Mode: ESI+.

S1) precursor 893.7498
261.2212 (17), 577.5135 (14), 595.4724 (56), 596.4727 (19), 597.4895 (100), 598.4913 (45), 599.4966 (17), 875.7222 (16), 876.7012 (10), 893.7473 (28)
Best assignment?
No formula scored well. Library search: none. RT 7.6 min. Collision energy 20.

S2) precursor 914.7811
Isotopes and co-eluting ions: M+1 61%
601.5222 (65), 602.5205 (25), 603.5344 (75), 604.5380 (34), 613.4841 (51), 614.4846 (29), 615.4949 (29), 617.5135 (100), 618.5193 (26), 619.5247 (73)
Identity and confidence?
Ion formula probably C57H104NO7+. RT 7.6 min. Collision energy 20.
Peaks:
- 601.5222: C39H69O4+
- 603.5344: C39H71O4+
- 613.4841: C39H65O5+
- 615.4949: C39H67O5+
- 617.5135: C39H69O5+

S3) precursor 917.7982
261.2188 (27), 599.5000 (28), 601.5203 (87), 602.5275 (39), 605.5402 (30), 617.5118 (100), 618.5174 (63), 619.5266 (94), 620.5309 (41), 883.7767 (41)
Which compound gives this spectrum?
Ion formula C57H106NO7+; adduct and structure open. Likely class: Glycerolipids. The selected precursor is its M+1 isotope peak. (p = 0.98). RT 7.6 min. Collision energy 20.

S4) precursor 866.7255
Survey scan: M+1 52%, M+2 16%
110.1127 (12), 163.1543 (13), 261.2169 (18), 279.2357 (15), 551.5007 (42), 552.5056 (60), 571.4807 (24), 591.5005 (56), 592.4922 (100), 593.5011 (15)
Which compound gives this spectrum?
Ion formula probably C55H96NO6+. Likely class: Glycerolipids. A better scan would help confirm this. (p = 0.86). RT 7.6 min. Collision energy 20.
Peaks:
- 551.5007: C35H67O4+
- 591.5005: C37H67O5+
- 592.4922: C36H66NO5+
- 593.5011: C36H67NO5+•

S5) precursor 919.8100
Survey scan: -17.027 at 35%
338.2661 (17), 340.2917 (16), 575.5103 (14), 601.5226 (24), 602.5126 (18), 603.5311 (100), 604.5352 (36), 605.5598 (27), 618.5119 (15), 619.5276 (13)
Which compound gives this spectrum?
C61H107O5+; most likely C61H108O6 as [M+H-H2O]+. No structure assigned. RT 7.7 min. Collision energy 20.

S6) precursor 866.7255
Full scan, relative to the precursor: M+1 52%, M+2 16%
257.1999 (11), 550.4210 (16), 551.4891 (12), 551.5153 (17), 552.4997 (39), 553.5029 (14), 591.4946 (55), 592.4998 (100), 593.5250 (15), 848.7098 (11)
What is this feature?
Ion formula probably C55H96NO6+. Likely class: Glycerolipids. A better scan would help confirm this. (p = 0.87). RT 7.7 min. Collision energy 20.
Peaks:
- 550.4210: C33H58O6+•
- 551.5153: C39H67O+
- 552.4997: C34H66NO4+
- 591.4946: C37H67O5+
- 848.7098: C55H94NO5+ (loss of H2O)

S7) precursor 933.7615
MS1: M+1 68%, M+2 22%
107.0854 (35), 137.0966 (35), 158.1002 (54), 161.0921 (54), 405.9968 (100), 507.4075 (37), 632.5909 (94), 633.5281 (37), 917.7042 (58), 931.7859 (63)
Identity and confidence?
Ion formula C59H101N2O6+; adduct and structure open. Another ion of the same compound would help confirm this. RT 7.7 min. Collision energy 20.

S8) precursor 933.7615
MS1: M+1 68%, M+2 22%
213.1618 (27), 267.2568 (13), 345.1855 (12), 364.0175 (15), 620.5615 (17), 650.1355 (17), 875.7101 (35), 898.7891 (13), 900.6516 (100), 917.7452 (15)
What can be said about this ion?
Ion formula C59H101N2O6+; adduct and structure open. Another ion of the same compound would help confirm this. RT 7.7 min. Collision energy 20.

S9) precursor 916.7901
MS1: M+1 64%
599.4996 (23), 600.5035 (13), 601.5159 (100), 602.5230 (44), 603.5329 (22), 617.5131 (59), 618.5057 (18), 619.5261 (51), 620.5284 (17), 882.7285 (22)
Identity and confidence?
Ion formula probably C57H106NO7+. RT 7.7 min. Collision energy 20.
Peaks:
- 599.4996: C39H67O4+
- 601.5159: C39H69O4+
- 602.5230: C39H70O4+•
- 603.5329: C39H71O4+
- 617.5131: C39H69O5+
- 618.5057: C38H68NO5+
- 619.5261: C39H71O5+

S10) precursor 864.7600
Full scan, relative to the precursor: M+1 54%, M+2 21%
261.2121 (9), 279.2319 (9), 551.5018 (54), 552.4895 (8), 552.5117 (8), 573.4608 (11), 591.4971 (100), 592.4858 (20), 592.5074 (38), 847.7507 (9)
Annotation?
Ion formula probably C53H102NO7+. RT 7.7 min. Collision energy 20.
Peaks:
- 279.2319: C18H31O2+
- 551.5018: C35H67O4+
- 591.4971: C37H67O5+
- 592.5074: C37H68O5+•

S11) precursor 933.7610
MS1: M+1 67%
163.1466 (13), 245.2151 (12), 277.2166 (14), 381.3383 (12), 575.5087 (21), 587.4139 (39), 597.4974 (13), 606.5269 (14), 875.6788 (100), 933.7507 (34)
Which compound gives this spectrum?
Ion formula C59H101N2O6+; adduct and structure open. Another ion of the same compound would help confirm this. RT 7.7 min. Collision energy 20.

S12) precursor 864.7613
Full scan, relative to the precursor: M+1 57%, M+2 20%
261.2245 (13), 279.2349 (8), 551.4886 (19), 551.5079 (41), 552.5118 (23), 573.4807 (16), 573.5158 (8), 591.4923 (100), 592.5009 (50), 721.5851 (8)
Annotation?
Ion formula probably C53H102NO7+. A better scan would help confirm this. RT 7.7 min. Collision energy 20.

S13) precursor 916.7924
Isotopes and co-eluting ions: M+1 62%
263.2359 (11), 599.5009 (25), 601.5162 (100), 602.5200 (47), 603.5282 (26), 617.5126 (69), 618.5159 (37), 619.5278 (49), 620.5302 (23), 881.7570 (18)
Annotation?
Ion formula probably C57H106NO7+. RT 7.7 min. Collision energy 20.
Peaks:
- 263.2359: C18H31O+
- 599.5009: C39H67O4+
- 601.5162: C39H69O4+
- 617.5126: C39H69O5+
- 619.5278: C39H71O5+
- 881.7570: C57H101O6+ (loss of H2O + NH3)

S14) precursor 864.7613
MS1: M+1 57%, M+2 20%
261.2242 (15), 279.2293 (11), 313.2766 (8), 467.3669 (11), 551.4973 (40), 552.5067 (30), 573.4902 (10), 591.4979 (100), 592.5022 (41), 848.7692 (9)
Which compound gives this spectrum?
Ion formula probably C53H102NO7+. A better scan would help confirm this. RT 7.7 min. Collision energy 20.

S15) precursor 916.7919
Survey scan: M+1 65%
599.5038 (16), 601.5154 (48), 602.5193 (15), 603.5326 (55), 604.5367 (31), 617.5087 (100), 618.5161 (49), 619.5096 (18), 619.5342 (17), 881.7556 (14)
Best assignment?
Ion formula C57H106NO7+; adduct and structure open. RT 7.8 min. Collision energy 20.

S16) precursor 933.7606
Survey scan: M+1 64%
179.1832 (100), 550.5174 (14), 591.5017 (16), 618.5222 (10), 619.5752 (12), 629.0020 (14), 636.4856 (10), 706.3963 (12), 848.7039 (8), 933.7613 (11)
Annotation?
Ion formula C59H101N2O6+; adduct and structure open. Another ion of the same compound would help confirm this. RT 7.8 min. Collision energy 20.

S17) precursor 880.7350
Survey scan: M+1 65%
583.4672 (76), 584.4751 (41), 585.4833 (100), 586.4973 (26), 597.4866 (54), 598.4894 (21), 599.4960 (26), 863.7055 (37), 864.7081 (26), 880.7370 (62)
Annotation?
Ion formula C56H98NO6+; adduct and structure open. A better scan would help confirm this. RT 7.8 min. Collision energy 20.

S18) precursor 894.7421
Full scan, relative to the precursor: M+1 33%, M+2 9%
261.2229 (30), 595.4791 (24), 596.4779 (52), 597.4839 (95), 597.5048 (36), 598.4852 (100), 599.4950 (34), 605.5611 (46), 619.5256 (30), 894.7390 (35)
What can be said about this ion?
Ion formula probably C57H98NO6+. The selected precursor is its M+2 isotope peak. RT 7.8 min. Collision energy 20.

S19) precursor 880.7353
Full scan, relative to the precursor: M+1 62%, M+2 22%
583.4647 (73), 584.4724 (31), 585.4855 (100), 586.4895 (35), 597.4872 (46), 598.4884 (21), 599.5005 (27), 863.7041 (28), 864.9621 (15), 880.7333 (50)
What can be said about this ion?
Ion formula C56H98NO6+; adduct and structure open. RT 7.8 min. Collision energy 20.

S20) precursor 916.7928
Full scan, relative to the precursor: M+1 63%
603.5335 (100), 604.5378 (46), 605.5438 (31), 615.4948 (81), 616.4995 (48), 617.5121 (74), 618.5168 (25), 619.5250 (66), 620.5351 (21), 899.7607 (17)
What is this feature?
Ion formula probably C57H106NO7+. RT 7.8 min. Collision energy 20.
Peaks:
- 603.5335: C39H71O4+
- 615.4948: C39H67O5+
- 617.5121: C39H69O5+
- 620.5351: C39H72O5+•

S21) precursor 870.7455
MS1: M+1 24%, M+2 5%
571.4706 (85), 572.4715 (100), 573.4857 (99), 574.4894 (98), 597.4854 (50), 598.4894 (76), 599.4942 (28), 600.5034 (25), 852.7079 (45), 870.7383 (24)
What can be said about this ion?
Ion formula probably C55H98NO6+. Likely class: Glycerolipids. The selected precursor is its M+2 isotope peak. (p = 0.89). RT 7.8 min. Collision energy 20.

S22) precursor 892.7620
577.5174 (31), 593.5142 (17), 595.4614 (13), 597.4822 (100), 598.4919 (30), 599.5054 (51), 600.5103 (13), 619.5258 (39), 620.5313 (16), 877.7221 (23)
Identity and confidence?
No formula scored well. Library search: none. RT 7.9 min. Collision energy 20.

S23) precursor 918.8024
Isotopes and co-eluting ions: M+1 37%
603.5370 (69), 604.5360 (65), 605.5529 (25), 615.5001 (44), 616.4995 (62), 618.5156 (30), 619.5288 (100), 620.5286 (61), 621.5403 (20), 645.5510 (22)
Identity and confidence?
Ion formula probably C57H106NO7+. Likely class: Glycerolipids. The selected precursor is its M+2 isotope peak. (p = 0.89). RT 7.9 min. Collision energy 20.

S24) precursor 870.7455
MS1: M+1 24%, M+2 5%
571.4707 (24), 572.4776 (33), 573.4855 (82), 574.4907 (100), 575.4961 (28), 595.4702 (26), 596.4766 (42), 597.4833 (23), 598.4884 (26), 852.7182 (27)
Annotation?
Ion formula C55H98NO6+; adduct and structure open. Likely class: Glycerolipids. The selected precursor is its M+2 isotope peak. (p = 0.97). RT 7.9 min. Collision energy 20.

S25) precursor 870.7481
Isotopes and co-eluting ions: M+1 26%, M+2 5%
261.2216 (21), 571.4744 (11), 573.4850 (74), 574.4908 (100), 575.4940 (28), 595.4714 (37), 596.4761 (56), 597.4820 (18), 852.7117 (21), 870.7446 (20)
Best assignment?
Ion formula probably C55H98NO6+. The selected precursor is its M+2 isotope peak. RT 7.9 min. Collision energy 20.

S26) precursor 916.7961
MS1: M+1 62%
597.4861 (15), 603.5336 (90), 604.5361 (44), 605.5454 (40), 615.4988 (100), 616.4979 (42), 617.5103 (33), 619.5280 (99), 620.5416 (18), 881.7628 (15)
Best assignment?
Ion formula probably C57H106NO7+. RT 7.9 min. Collision energy 20.
Peaks:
- 603.5336: C39H71O4+
- 615.4988: C39H67O5+
- 617.5103: C39H69O5+
- 619.5280: C39H71O5+
- 881.7628: C57H101O6+ (loss of H2O + NH3)

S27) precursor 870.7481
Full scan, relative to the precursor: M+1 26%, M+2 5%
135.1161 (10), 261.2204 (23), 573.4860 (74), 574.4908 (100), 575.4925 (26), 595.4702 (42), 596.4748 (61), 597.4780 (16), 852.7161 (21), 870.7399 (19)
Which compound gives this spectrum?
Ion formula C55H98NO6+; adduct and structure open. The selected precursor is its M+2 isotope peak. RT 7.9 min. Collision energy 20.

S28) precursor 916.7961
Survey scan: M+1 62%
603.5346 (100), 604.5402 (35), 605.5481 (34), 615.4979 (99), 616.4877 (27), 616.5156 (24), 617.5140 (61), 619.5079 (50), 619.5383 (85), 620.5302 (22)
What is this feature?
Ion formula probably C57H106NO7+. A better scan would help confirm this. (p = 0.76). RT 7.9 min. Collision energy 20.
Peaks:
- 603.5346: C39H71O4+
- 605.5481: C39H73O4+
- 615.4979: C39H67O5+
- 616.5156: C35H70NO7+
- 617.5140: C39H69O5+

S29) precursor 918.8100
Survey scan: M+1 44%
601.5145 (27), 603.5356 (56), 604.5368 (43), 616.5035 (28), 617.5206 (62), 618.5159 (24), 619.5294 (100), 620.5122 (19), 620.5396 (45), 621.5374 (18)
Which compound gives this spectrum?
Ion formula probably C57H108NO7+. Likely class: Glycerolipids. (p = 0.87). RT 7.9 min. Collision energy 20.
Peaks:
- 603.5356: C39H71O4+
- 616.5035: C39H68O5+•
- 619.5294: C39H71O5+
- 620.5396: C39H72O5+•

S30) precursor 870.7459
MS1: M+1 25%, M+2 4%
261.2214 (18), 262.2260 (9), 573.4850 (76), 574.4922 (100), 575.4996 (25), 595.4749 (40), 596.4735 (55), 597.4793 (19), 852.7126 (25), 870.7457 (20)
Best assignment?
Ion formula C55H98NO6+; adduct and structure open. Likely class: Glycerolipids. The selected precursor is its M+2 isotope peak. (p = 0.97). RT 7.9 min. Collision energy 20.

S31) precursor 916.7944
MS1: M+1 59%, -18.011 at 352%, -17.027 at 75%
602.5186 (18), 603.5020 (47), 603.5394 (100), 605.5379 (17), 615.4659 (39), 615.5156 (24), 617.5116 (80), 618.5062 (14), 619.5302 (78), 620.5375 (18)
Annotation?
Ion formula probably C57H106NO7+. (p = 0.80). RT 7.9 min. Collision energy 20.
Peaks:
- 603.5020: C38H67O5+
- 615.5156: C36H71O7+
- 617.5116: C39H69O5+
- 618.5062: C38H68NO5+
- 619.5302: C39H71O5+
- 620.5375: C39H72O5+•

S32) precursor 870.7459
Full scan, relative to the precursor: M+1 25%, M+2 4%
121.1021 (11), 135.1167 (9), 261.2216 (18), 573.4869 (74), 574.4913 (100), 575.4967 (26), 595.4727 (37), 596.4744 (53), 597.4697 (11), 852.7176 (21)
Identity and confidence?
Ion formula C55H98NO6+; adduct and structure open. The selected precursor is its M+2 isotope peak. RT 7.9 min. Collision energy 20.

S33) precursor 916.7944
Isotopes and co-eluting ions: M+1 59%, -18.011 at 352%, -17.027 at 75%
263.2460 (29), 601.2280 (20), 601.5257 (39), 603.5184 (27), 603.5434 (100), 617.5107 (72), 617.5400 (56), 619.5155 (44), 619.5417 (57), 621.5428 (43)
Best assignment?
Ion formula C57H106NO7+; adduct and structure open. Likely class: Glycerolipids. A better scan would help confirm this. (p = 0.97). RT 7.9 min. Collision energy 20.
Peaks:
- 603.5184: C35H71O7+
- 617.5107: C39H69O5+
- 617.5400: C39H71NO4+•
- 619.5155: C38H69NO5+•
- 621.5428: C39H73O5+

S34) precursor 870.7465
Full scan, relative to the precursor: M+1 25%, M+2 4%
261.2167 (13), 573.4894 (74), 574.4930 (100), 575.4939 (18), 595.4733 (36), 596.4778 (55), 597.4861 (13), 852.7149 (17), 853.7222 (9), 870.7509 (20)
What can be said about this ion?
Ion formula probably C55H98NO6+. RT 8.0 min. Collision energy 20.

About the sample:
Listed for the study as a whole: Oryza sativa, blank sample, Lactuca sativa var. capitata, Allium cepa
Acquired on: Waters Xevo G2 Q-Tof
Run details: cultivar: TK780; tissue: seed; biomaterial provider: National BioResource Project
Project: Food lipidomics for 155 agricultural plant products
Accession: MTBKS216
